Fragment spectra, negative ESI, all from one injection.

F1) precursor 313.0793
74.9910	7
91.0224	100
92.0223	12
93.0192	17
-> Candidate ion formulas, none certain: C11H21O6S2-, score 0.17. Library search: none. tR 6.2 min. Energy setting: 30.

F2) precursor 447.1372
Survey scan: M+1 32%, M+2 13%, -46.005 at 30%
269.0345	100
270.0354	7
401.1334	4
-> Candidate ion formulas, none certain: C25H20FN2O5-, score 0.52. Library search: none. tR 6.2 min. Energy setting: 30.

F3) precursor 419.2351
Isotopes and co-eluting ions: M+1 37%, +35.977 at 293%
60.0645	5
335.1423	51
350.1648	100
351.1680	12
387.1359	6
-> Best ion formula, uncertain: C26H31N2O3-. tR 6.2 min. Energy setting: 30.
Peak assignments: 350.1648 = C21H22N2O3-•; 335.1423 = C20H19N2O3- loss of C6H12

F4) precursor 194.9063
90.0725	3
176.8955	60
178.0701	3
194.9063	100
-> Likely inorganic or metal-containing ion. This scan alone may not settle the call. tR 6.2 min. Energy setting: 30.

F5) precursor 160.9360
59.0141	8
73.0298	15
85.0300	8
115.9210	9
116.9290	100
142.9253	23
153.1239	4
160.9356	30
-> Likely inorganic or metal-containing ion. tR 6.2 min. Energy setting: 30.

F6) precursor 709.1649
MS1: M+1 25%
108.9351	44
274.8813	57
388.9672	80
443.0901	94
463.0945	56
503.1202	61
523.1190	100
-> Best ion formula, uncertain: C31H33O19-. tR 6.2 min. Energy setting: 30.

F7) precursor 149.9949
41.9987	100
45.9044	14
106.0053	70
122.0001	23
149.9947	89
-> Ion C5N3O3-, likely [M-H]- of C5HN3O3; structure open. tR 6.2 min. Energy setting: 30.

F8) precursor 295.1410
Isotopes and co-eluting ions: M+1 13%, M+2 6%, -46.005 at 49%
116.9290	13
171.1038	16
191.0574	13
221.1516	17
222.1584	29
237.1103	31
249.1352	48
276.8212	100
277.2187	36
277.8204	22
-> Best ion formula, uncertain: C12H23O8-. This scan alone may not settle the call. tR 6.2 min. Energy setting: 30.

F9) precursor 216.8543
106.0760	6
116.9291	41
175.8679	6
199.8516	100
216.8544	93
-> Likely inorganic or metal-containing ion. tR 6.2 min. Energy setting: 30.

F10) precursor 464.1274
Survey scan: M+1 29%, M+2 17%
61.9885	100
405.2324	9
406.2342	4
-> Candidate ion formulas, none certain: C25H23NO6P-, score 0.25; C14H26NO16-, score 0.16. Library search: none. tR 6.2 min. Energy setting: 30.

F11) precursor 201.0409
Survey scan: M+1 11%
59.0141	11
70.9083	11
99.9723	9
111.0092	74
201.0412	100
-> Ion C8H9O6-, likely [M-H]- of C8H10O6; structure open. tR 6.2 min. Energy setting: 30.
Peak assignments: 201.0412 = C8H9O6- (precursor); 111.0092 = C5H3O3- loss of C3H6O3; 59.0141 = C2H3O2-
Candidates for C8H10O6 [M-H]-, with the chance of each: 0.37 2-[2-(2-ethoxy-2-oxoethyl)-3-oxooxiran-2-yl]acetic acid, CCOC(=O)CC1(CC(=O)O)OC1=O; 0.11 2-(1,2-dihydroxypropyl)-1,3-dioxepine-4,7-dione, CC(O)C(O)C1OC(=O)C=CC(=O)O1; 0.09 [5-(methoxymethyl)-2-oxo-1,3-dioxol-4-yl]methyl acetate, COCc1oc(=O)oc1COC(C)=O; 0.43 none of these

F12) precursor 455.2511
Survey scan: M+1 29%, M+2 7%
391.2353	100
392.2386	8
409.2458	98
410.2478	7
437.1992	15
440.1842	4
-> Neutral losses: CH2O2 to 409.2458, CH2O2 + H2O to 391.2353. Candidate ion formulas, none certain: C23H40N2O3PS-, score 0.11. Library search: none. tR 6.2 min. Energy setting: 30.

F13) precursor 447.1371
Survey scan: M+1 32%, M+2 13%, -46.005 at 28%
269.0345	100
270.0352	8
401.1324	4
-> Candidate ion formulas, none certain: C16H23N4O11-, score 0.13; C19H28ClN2O6S-, score 0.10. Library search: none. tR 6.2 min. Energy setting: 30.

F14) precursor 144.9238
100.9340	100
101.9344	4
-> Likely inorganic or metal-containing ion. This scan alone may not settle the call. tR 6.2 min. Energy setting: 30.

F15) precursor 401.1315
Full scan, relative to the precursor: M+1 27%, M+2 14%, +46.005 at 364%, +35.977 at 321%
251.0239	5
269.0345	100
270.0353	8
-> Candidate ion formulas, none certain: C17H26N2O5PS-, score 0.83. The first would be C17H27N2O5PS as [M-H]-. Assuming C17H26N2O5PS-: fragments: 269.0345 C10H10N2O5P-, 251.0239 C10H8N2O4P-. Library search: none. tR 6.2 min. Energy setting: 30.

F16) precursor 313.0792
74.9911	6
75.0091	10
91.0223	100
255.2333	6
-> Candidate ion formulas, none certain: C11H21O6S2-, score 0.72. The first would be C11H22O6S2 as [M-H]-. Assuming C11H21O6S2-: fragment formulas: 91.0223 C3H7OS-, 75.0091 C2H3O3-, 74.9911 C2H3OS-. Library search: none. tR 6.2 min. Energy setting: 30.

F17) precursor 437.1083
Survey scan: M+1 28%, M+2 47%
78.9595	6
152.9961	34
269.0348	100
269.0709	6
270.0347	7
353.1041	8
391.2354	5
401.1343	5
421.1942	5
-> Candidate ion formulas, none certain: C14H22N4O10P-, score 0.22. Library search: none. tR 6.3 min. Energy setting: 30.

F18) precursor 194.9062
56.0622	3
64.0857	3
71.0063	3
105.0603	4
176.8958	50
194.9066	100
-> Likely inorganic or metal-containing ion. This scan alone may not settle the call. tR 6.3 min. Energy setting: 30.

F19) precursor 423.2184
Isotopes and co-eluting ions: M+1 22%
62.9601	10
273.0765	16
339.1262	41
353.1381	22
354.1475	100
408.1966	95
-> Candidate ion formulas, none certain: C26H31O5-, score 0.90. The first would be C26H32O5 as [M-H]-. Assuming C26H31O5-: main product ions: 339.1262 C20H19O5-, 273.0765 C15H13O5-. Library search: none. tR 6.3 min. Energy setting: 30.

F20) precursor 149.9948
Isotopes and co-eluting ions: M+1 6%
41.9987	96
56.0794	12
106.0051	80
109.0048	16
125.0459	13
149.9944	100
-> Ion C5N3O3-, likely [M-H]- of C5HN3O3; structure open. tR 6.3 min. Energy setting: 30.

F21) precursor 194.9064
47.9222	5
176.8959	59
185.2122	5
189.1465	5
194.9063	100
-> Likely inorganic or metal-containing ion. tR 6.3 min. Energy setting: 30.

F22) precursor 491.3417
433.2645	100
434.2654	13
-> Candidate ion formulas, none certain: C26H51O6S-, score 0.11. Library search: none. The spectrum may be mixed. tR 6.3 min. Energy setting: 30.

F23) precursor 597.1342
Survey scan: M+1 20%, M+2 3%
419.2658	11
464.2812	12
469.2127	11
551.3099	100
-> Ion formula C34H26ClO8-; adduct and structure open. Another ion of the same compound would help confirm this. Much of the strong signal is not assigned to this ion. tR 6.4 min. Energy setting: 30.

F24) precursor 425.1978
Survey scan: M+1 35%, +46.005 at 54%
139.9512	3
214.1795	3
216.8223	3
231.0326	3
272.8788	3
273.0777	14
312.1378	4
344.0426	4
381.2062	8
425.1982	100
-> Ion C25H29O6-, likely [M-H]- of C25H30O6; structure open. This scan alone may not settle the call. tR 6.4 min. Energy setting: 30.
Peak assignments: 425.1982 = C25H29O6- (precursor); 381.2062 = C24H29O4- loss of CO2; 312.1378 = C19H20O4-•; 273.0777 = C15H13O5-
Candidates for C25H30O6 [M-H]-, with the chance of each: 0.22 Brasilianoid L, C=C1C2CC3(C)C(=C)C4(C(=O)OC(C)C4(O)C3=O)C2(C)CCC12C=CC(=O)OC2(C)C; 0.05 andilesin D, CC12CC34CCC5C(C)(C)OC(=O)C=CC5(C)C3CC(C)(C1=O)C41COC(=O)C1C2=O; 0.03 Isoaustinone, C=C1C2(C)CC3=C(C)C4(C=CC(=O)OC4(C)C)CCC3(C)C13C(=O)OC(C)C3(O)C2=O; 0.70 none of these

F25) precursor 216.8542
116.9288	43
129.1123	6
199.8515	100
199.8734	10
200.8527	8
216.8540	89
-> Likely inorganic or metal-containing ion. tR 6.4 min. Energy setting: 30.

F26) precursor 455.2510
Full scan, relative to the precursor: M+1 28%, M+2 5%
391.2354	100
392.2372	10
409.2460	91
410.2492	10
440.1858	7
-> Neutral losses: CH2O2 to 409.2460, CH2O2 + H2O to 391.2354. Candidate ion formulas, none certain: C20H39O11-, score 0.87. Assuming C20H39O11-: fragment formulas: 409.2460 C19H37O9-, 391.2354 C19H35O8-. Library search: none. tR 6.4 min. Energy setting: 30.

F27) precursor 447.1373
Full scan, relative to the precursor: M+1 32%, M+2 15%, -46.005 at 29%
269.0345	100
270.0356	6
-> Candidate ion formulas, none certain: C19H28ClN2O6S-, score 0.09. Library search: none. tR 6.4 min. Energy setting: 30.

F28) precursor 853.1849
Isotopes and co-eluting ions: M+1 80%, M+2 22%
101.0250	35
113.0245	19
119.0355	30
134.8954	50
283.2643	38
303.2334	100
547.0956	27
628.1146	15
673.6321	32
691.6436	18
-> No confident formula. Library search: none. tR 6.4 min. Energy setting: 30.

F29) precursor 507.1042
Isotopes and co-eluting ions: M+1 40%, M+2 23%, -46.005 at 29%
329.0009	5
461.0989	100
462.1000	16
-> Neutral losses: CH2O2 to 461.0989. No confident formula. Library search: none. tR 6.4 min. Energy setting: 30.

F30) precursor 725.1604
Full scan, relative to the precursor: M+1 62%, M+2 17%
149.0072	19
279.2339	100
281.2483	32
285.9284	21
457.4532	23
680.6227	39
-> Best ion formula, uncertain: C31H33O20-. This scan alone may not settle the call. tR 6.4 min. Energy setting: 30.

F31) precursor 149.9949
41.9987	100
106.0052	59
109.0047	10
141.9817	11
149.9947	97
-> Ion C5N3O3-, likely [M-H]- of C5HN3O3; structure open. tR 6.4 min. Energy setting: 30.

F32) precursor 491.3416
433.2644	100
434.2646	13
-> Candidate ion formulas, none certain: C26H51O6S-, score 0.11. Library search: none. The spectrum may be mixed. tR 6.4 min. Energy setting: 30.

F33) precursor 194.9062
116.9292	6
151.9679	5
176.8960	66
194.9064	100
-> Likely inorganic or metal-containing ion. This scan alone may not settle the call. tR 6.4 min. Energy setting: 30.

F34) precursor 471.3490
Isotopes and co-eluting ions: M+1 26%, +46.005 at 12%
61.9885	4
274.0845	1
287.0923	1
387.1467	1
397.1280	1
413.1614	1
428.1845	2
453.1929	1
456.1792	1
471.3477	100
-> Ion formula C30H47O4-; adduct and structure open. This scan alone may not settle the call. tR 6.4 min. Energy setting: 30.

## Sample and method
Source: Chryseobacterium timonianum
MS platform: Thermo Orbitrap Exploris 120
Study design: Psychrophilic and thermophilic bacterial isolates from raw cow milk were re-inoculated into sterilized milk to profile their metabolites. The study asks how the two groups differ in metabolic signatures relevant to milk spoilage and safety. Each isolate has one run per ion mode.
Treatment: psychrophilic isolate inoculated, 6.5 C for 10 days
Strain: isolate C5
Method: negative ion mode
Material: sterilized milk culture
Group: psychrophile
Data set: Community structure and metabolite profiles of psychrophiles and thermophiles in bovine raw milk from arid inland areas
